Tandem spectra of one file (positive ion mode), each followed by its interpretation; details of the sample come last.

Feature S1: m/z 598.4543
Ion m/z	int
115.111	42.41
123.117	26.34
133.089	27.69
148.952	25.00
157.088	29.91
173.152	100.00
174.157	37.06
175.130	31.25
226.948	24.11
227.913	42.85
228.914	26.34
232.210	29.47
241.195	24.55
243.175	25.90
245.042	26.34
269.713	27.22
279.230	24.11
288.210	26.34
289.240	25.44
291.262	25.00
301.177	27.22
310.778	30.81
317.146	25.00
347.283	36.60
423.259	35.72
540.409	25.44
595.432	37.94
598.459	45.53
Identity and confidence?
By mass alone: 123.117 C9H15+. Eluted at 553 s.

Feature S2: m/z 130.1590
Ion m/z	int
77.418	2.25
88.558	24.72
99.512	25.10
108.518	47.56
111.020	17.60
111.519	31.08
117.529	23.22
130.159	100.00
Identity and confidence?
Tentative composition C8H20N+. A better scan would help confirm this. Much of the strong signal is not assigned to this ion. Eluted at 553 s.

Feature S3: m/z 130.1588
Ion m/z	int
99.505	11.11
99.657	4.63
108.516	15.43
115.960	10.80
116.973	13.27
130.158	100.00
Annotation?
Tentative composition C8H20N+. A better scan would help confirm this. Eluted at 554 s.

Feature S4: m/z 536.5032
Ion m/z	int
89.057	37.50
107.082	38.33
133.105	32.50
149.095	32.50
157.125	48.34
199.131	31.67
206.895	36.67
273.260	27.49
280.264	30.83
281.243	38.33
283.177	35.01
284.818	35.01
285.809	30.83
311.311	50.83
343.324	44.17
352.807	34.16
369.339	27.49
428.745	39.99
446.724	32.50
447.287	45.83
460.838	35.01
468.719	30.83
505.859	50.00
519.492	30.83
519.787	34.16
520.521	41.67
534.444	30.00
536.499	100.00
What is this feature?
Tentative composition C34H66NO3+. A better scan would help confirm this. Much of the strong signal is not assigned to this ion. Eluted at 559 s.

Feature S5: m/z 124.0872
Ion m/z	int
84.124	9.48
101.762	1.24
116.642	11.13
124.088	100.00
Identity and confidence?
The ion is C6H10N3+. A better scan would help confirm this. Eluted at 561 s.

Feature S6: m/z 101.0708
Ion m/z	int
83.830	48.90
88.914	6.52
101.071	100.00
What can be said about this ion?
Tentative composition C4H9N2O+. A better scan would help confirm this. Eluted at 563 s.

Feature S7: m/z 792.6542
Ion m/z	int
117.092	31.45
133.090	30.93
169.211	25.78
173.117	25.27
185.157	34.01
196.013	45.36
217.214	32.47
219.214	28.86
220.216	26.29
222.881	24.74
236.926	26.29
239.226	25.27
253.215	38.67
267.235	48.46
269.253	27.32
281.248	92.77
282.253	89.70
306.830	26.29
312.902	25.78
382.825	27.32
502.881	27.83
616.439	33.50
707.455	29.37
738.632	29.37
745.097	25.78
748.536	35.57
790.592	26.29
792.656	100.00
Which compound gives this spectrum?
By mass alone: 117.092 C6H13O2+. Eluted at 564 s.

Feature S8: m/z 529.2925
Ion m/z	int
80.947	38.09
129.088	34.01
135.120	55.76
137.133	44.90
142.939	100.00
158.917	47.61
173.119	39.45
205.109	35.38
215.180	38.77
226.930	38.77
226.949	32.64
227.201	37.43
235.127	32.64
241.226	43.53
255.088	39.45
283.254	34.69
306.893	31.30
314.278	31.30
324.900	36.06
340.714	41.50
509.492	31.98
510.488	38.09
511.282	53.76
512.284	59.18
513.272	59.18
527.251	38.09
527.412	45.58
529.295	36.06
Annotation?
Losses from the precursor: H2O to 511.282. By mass alone: 137.133 C10H17+. Eluted at 564 s.

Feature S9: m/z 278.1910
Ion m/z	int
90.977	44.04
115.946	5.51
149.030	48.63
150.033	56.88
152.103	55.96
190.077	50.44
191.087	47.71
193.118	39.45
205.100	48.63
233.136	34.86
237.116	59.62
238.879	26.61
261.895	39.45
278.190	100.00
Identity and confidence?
The ion is C20H24N+. A better scan would help confirm this. Eluted at 566 s.

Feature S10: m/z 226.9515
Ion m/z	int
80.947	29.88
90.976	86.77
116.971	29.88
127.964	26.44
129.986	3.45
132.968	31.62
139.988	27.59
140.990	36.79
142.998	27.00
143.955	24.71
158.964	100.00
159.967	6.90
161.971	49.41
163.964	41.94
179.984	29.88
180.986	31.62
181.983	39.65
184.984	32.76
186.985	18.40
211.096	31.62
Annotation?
Likely inorganic or metal-containing ion. A better scan would help confirm this. Eluted at 567 s.

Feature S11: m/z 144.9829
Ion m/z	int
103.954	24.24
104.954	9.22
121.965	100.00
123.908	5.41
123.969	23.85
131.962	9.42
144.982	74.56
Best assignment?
Likely inorganic or metal-containing ion. Eluted at 568 s.

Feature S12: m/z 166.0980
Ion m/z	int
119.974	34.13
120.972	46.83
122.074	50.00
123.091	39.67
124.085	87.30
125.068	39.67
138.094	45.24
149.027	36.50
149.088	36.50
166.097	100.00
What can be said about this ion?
Tentative composition C8H12N3O+. A better scan would help confirm this. Eluted at 568 s.

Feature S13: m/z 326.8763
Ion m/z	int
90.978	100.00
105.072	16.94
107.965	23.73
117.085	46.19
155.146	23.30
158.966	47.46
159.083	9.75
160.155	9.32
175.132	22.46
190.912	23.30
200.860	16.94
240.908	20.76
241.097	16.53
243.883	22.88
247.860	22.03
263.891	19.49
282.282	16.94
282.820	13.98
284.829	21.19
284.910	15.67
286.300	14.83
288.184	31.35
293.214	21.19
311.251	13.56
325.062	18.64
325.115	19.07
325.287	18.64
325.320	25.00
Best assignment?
Likely inorganic or metal-containing ion. A better scan would help confirm this. Eluted at 569 s.

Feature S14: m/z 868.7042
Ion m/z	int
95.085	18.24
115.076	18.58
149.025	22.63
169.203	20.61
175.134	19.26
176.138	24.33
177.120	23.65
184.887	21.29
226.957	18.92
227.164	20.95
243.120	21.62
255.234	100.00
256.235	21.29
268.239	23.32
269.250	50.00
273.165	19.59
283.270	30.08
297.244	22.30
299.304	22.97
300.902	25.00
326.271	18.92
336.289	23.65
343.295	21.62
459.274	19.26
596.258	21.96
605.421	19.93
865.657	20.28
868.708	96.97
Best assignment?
By mass alone: 115.076 C6H11O2+, 95.085 C7H11+. Eluted at 569 s.

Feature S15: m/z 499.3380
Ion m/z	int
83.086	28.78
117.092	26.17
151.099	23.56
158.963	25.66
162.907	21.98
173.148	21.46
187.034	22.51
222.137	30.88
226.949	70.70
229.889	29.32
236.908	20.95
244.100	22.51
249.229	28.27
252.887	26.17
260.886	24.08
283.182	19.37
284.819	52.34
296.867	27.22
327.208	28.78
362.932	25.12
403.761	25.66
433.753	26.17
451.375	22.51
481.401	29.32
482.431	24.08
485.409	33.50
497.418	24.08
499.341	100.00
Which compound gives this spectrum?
Tentative composition C29H48NaO5+. Another ion of the same compound would help confirm this. Much of the strong signal is not assigned to this ion. Eluted at 574 s.

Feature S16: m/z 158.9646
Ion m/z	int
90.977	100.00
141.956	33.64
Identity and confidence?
Reads as salt cluster ion (C2H2O4Na3+). A better scan would help confirm this. Eluted at 584 s.

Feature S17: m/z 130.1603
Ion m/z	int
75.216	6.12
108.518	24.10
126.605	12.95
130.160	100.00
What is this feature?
Tentative composition C8H20N+. A better scan would help confirm this. Eluted at 585 s.

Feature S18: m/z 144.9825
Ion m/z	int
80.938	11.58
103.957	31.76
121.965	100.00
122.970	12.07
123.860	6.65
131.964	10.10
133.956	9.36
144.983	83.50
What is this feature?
Tentative composition C5H2N2NaS+. A better scan would help confirm this. Much of the strong signal is not assigned to this ion. Eluted at 589 s.

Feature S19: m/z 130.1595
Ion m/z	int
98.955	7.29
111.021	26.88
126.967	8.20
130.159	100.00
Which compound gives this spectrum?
Tentative composition C8H20N+. A better scan would help confirm this. Eluted at 589 s.

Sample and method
Organism: Homo sapiens
Instrument: maXis
Study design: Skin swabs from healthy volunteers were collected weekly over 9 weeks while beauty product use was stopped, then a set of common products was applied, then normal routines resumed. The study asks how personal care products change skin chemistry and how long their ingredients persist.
Treatment: personal products resumed
Material: skin swab, Face
Method: C18 positive ESI, maXis Q-TOF
Clinical group: healthy
Time: week 9
Title: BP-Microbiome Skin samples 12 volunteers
